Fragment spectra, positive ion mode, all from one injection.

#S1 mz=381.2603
(67.055 2.2) = C5H7+
(69.070 3.0) = C5H9+
(81.070 3.6) = C6H9+
(83.086 2.3) = C6H11+
(95.085 3.9) = C7H11+
(123.044 11.6) = C7H7O2+
(149.060 2.3) = C9H9O2+
(163.075 3.4) = C10H11O2+
(363.289 7.3)
(381.261 100.0) = C20H38NaO5+ (precursor)
Ion formula probably C20H38NaO5+. Another ion of the same compound would help confirm this. Retention time: 5.1 min.

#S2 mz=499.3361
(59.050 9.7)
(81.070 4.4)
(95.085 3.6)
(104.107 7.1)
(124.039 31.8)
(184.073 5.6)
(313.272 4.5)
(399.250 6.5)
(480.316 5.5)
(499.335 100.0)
Ion formula probably C29H48NaO5+. This scan alone may not settle the call. Retention time: 5.1 min.

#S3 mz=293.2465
(67.055 69.9) = C5H7+
(79.054 31.4) = C6H7+
(81.070 100.0) = C6H9+
(93.070 32.3) = C7H9+
(95.085 98.7) = C7H11+
(107.085 38.2) = C8H11+
(109.101 65.6) = C8H13+
(121.101 34.6) = C9H13+
(149.096 34.1) = C10H13O+
(275.200 51.4)
Tentatively the lipid FA 18:3 methyl ester (C19H32O2, [M+H]+). Retention time: 5.1 min.

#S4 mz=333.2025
(58.066 3.9)
(81.070 5.2) = C6H9+
(91.054 8.9) = C7H7+
(95.085 5.4) = C7H11+
(109.101 3.6) = C8H13+
(123.044 46.0) = C7H7O2+
(149.060 16.7) = C9H9O2+
(240.268 5.8)
(277.143 10.3) = C14H22NaO4+ (C4H8 lost)
(333.203 100.0) = C18H30NaO4+ (precursor)
Ion formula probably C18H30NaO4+. Retention time: 5.1 min.

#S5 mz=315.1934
(81.070 9.5) = C6H9+
(95.085 12.6) = C7H11+
(97.101 5.4) = C7H13+
(105.033 8.5) = C7H5O+
(109.101 7.2) = C8H13+
(121.101 7.2) = C9H13+
(149.060 59.3) = C9H9O2+
(150.063 5.8)
(278.219 10.4)
(315.193 100.0) = C20H27O3+ (precursor)
Likely formula C20H26O3 ([M+H]+, ion C20H27O3+). Retention time: 5.2 min.
Candidates for C20H26O3 [M+H]+, with the chance of each: CC(C)c1ccc2c(c1)C(=O)CC1C(C)(C(=O)O)CCCC21C, p=0.25; CC(C)c1ccc2c(c1)C(=O)CC1C(C)(OC=O)CCCC21C, p=0.12; C=C(CO)c1ccc2c(c1)CCC1C(C)(C(=O)O)CCCC21C, p=0.07; Estradiol acetate, CC(=O)Oc1ccc2c(c1)CCC1C2CCC2(C)C(O)CCC12, p=0.05; CC(C)c1c(O)ccc2c1C=CC1C(C)(C(=O)O)CCCC21C, p=0.03; not listed, p=0.48

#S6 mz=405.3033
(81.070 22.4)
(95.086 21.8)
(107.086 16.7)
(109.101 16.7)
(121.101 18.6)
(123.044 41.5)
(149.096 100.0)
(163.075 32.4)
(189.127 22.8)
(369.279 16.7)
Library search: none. Tentative formulas, best first: C22H45O4S+ (88% of fragment height). By mass alone: 121.101 C9H13+, 109.101 C8H13+, 107.086 C8H11+, 95.086 C7H11+, 81.070 C6H9+. Retention time: 5.2 min.

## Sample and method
Organism or sample type: Mus musculus
Acquired on: Q Exactive
Preparation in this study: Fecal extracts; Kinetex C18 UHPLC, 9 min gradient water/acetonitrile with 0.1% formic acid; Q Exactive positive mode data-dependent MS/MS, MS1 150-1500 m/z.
Method: C18 UHPLC, Q Exactive, positive mode
Material: feces
Strain: C57BL/6N
Project: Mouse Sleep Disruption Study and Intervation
Tags: Sleep Disruption
Repository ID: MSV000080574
